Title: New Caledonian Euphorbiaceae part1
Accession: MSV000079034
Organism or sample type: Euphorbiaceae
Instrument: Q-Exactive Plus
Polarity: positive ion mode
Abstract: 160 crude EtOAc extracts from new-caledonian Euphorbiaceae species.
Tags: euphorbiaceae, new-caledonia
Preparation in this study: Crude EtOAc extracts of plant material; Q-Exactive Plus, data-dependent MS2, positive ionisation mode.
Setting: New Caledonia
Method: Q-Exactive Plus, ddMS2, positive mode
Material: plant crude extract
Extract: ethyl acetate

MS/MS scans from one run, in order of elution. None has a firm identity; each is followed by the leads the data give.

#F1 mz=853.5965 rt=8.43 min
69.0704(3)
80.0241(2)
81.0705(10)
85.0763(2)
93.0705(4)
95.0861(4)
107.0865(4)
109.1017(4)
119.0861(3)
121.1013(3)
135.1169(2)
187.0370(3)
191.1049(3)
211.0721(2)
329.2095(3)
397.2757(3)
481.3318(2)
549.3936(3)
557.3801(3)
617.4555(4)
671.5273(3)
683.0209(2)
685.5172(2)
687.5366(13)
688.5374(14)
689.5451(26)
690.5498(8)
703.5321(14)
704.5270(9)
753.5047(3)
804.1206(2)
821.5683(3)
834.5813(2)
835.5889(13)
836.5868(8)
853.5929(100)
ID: Small ions: 119.0861 C9H11+, 109.1017 C8H13+, 95.0861 C7H11+, 93.0705 C7H9+, 85.0763 C4H9N2+, 80.0241 C3H2N3+, 69.0704 C5H9+. No formula scored well. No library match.

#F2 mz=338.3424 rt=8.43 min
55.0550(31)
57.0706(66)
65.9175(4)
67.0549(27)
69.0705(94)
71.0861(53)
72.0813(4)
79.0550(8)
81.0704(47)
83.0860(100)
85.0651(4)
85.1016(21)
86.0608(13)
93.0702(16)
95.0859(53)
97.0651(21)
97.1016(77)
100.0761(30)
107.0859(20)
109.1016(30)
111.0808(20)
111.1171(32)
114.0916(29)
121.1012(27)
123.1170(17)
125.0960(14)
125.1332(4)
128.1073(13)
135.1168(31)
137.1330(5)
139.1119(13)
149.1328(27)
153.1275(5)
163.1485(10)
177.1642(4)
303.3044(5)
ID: Small ions: 139.1119 C9H15O+, 128.1073 C7H14NO+, 125.0960 C8H13O+, 123.1170 C9H15+, 114.0916 C6H12NO+, 111.1171 C8H15+, 111.0808 C7H11O+, 109.1016 C8H13+, 107.0859 C8H11+, 100.0761 C5H10NO+, 97.1016 C7H13+, 97.0651 C6H9O+, 95.0859 C7H11+, 93.0702 C7H9+, 85.1016 C6H13+, 83.0860 C6H11+, 81.0704 C6H9+, 71.0861 C5H11+. No formula scored well. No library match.

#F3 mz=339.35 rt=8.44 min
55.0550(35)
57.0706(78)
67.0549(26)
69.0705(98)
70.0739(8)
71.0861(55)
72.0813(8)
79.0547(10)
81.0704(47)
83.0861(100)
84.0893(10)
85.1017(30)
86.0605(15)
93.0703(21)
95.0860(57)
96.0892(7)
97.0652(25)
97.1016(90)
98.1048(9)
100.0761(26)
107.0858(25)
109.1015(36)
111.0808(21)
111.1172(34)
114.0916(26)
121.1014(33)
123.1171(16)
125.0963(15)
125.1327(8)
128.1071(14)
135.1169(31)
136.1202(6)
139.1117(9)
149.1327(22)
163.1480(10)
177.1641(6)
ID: Small ions: 139.1117 C9H15O+, 128.1071 C7H14NO+, 125.1327 C9H17+, 125.0963 C8H13O+, 123.1171 C9H15+, 114.0916 C6H12NO+, 111.1172 C8H15+, 111.0808 C7H11O+, 109.1015 C8H13+, 107.0858 C8H11+, 100.0761 C5H10NO+, 97.1016 C7H13+, 97.0652 C6H9O+, 95.0860 C7H11+, 93.0703 C7H9+, 86.0605 C4H8NO+, 85.1017 C6H13+, 83.0861 C6H11+, 81.0704 C6H9+, 79.0547 C6H7+, 72.0813 C4H10N+, 71.0861 C5H11+. No formula scored well. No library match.

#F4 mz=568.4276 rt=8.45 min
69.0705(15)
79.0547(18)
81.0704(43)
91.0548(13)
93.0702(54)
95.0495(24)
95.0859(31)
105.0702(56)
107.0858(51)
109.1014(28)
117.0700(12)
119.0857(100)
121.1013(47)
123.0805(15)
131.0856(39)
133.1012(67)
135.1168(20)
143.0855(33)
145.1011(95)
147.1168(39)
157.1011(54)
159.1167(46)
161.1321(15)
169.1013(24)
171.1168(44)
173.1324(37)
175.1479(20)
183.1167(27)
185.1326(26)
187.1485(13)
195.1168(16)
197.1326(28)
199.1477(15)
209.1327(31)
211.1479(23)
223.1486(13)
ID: Small ions: 173.1324 C13H17+, 171.1168 C13H15+, 169.1013 C13H13+, 159.1167 C12H15+, 157.1011 C12H13+, 147.1168 C11H15+, 145.1011 C11H13+, 143.0855 C11H11+, 131.0856 C10H11+, 123.0805 C8H11O+, 119.0857 C9H11+, 117.0700 C9H9+, 109.1014 C8H13+, 107.0858 C8H11+, 105.0702 C8H9+, 95.0859 C7H11+, 95.0495 C6H7O+, 93.0702 C7H9+, 91.0548 C7H7+, 81.0704 C6H9+, 79.0547 C6H7+, 69.0705 C5H9+. No formula scored well. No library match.

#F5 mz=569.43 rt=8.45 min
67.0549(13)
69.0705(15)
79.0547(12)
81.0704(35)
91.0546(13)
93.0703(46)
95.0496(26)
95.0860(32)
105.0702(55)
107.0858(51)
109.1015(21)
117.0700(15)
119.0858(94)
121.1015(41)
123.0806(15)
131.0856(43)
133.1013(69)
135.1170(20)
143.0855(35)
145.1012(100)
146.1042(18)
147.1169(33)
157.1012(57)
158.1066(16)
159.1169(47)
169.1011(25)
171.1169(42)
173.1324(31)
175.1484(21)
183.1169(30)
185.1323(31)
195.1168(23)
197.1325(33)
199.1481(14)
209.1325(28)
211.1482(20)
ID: Small ions: 173.1324 C13H17+, 171.1169 C13H15+, 169.1011 C13H13+, 159.1169 C12H15+, 157.1012 C12H13+, 147.1169 C11H15+, 145.1012 C11H13+, 143.0855 C11H11+, 131.0856 C10H11+, 123.0806 C8H11O+, 119.0858 C9H11+, 117.0700 C9H9+, 109.1015 C8H13+, 107.0858 C8H11+, 105.0702 C8H9+, 95.0860 C7H11+, 95.0496 C6H7O+, 93.0703 C7H9+, 91.0546 C7H7+, 81.0704 C6H9+, 79.0547 C6H7+, 69.0705 C5H9+, 67.0549 C5H7+. No formula scored well. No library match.

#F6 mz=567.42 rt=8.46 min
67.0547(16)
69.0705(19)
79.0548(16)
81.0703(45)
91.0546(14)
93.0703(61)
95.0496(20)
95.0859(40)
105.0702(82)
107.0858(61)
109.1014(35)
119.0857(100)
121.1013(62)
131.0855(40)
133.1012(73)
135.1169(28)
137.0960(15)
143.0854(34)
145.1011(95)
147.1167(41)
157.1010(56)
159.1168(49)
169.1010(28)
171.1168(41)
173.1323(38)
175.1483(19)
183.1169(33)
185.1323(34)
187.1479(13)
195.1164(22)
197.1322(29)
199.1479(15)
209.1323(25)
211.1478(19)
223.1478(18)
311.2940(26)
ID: Small ions: 173.1323 C13H17+, 171.1168 C13H15+, 169.1010 C13H13+, 159.1168 C12H15+, 157.1010 C12H13+, 147.1167 C11H15+, 145.1011 C11H13+, 143.0854 C11H11+, 137.0960 C9H13O+, 131.0855 C10H11+, 119.0857 C9H11+, 109.1014 C8H13+, 107.0858 C8H11+, 105.0702 C8H9+, 95.0859 C7H11+, 95.0496 C6H7O+, 93.0703 C7H9+, 91.0546 C7H7+, 81.0703 C6H9+, 79.0548 C6H7+, 69.0705 C5H9+, 67.0547 C5H7+. No formula scored well. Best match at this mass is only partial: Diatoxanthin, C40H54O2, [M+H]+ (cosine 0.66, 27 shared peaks).

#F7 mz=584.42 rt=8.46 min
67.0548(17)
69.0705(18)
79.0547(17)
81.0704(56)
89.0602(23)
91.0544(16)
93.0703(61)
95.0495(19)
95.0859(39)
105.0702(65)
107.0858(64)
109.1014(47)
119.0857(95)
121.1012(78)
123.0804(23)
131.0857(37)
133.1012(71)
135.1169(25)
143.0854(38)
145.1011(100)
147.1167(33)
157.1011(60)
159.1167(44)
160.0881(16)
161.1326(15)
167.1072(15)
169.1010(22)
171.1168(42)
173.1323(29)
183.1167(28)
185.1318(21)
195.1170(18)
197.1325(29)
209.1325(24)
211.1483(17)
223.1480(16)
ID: Small ions: 173.1323 C13H17+, 171.1168 C13H15+, 169.1010 C13H13+, 167.1072 C10H15O2+, 161.1326 C12H17+, 159.1167 C12H15+, 157.1011 C12H13+, 147.1167 C11H15+, 145.1011 C11H13+, 143.0854 C11H11+, 131.0857 C10H11+, 123.0804 C8H11O+, 119.0857 C9H11+, 109.1014 C8H13+, 107.0858 C8H11+, 105.0702 C8H9+, 95.0859 C7H11+, 95.0495 C6H7O+, 93.0703 C7H9+, 91.0544 C7H7+, 89.0602 C4H9O2+, 81.0704 C6H9+, 79.0547 C6H7+, 69.0705 C5H9+, 67.0548 C5H7+. Possible markers: 91.0544 (benzyl or tropylium), 89.0602 (polyethylene glycol unit). No formula scored well. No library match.

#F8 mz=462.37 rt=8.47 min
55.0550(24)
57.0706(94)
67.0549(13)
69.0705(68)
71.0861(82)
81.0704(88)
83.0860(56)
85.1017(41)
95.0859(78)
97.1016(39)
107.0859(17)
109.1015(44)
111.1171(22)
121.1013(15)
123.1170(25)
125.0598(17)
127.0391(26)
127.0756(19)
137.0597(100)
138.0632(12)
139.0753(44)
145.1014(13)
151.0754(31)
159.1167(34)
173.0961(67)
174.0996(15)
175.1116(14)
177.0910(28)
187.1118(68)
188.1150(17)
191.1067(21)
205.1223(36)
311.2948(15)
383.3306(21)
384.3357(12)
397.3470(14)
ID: Small ions: 159.1167 C12H15+, 145.1014 C11H13+, 127.0756 C7H11O2+, 127.0391 C6H7O3+, 125.0598 C7H9O2+, 123.1170 C9H15+, 111.1171 C8H15+, 109.1015 C8H13+, 107.0859 C8H11+, 97.1016 C7H13+, 95.0859 C7H11+, 85.1017 C6H13+, 83.0860 C6H11+, 81.0704 C6H9+, 71.0861 C5H11+. No formula scored well. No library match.
